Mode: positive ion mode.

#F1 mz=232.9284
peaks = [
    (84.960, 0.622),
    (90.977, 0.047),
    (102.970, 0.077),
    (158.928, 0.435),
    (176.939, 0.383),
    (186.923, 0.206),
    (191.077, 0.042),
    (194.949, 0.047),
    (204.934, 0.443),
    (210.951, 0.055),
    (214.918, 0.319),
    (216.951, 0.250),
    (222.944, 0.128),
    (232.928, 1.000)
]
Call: Likely inorganic or metal-containing ion. Estimated probability 0.80. Eluted at 0.2 min.

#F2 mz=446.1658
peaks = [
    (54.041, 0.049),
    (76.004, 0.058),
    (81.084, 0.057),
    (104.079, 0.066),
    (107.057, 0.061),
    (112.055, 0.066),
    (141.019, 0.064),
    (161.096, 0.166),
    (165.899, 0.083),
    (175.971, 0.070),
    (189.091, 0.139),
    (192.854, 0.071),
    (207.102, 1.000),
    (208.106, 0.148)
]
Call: Best ion formula, uncertain: C19H28NO11+. This spectrum alone may not be enough to confirm it. Estimated probability 0.64. Eluted at 2.7 min.
Assigned peaks: m/z 207.102 C12H15O3+ | m/z 189.091 C12H13O2+ | m/z 161.096 C11H13O+ | m/z 141.019 C6H5O4+

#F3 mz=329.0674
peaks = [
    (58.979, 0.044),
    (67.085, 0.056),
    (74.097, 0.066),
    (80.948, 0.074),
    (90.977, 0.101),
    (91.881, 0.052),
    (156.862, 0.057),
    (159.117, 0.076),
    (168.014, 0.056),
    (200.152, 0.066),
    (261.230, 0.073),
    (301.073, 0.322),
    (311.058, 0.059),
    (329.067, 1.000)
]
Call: Mass differences fit H2O to 311.058, CO to 301.073. Low-mass fragments fit 159.117 C12H15+, 74.097 C4H12N+. Formula: undetermined. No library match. Eluted at 3.4 min.

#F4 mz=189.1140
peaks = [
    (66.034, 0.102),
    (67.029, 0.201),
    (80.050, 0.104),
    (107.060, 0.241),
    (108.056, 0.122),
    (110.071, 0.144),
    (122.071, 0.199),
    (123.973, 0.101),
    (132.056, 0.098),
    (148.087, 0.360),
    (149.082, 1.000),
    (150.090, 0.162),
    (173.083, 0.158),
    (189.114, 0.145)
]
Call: Best ion formula, uncertain: C10H13N4+. This ion alone may not settle the call. Estimated probability 0.89. Eluted at 7.2 min.
Assigned peaks: m/z 189.114 C10H13N4+ precursor | m/z 173.083 C9H9N4+ (loss of CH4) | m/z 150.090 C7H10N4+• | m/z 149.082 C7H9N4+ (loss of C3H4) | m/z 148.087 C8H10N3+ (loss of C2H3N) | m/z 132.056 C7H6N3+ (loss of C3H7N) | m/z 122.071 C6H8N3+ (loss of C4H5N) | m/z 110.071 C5H8N3+ (loss of C5H5N) | m/z 108.056 C5H6N3+ (loss of C5H7N) | m/z 107.060 C6H7N2+ (loss of C4H6N2) | m/z 80.050 C5H6N+ | m/z 67.029 C3H3N2+ | m/z 66.034 C4H4N+

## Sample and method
Organism or sample type: Homo sapiens
Mass spectrometer: Q Exactive
Material: serum
Dataset: U19 T1000 Serum Untargeted Metabolomics
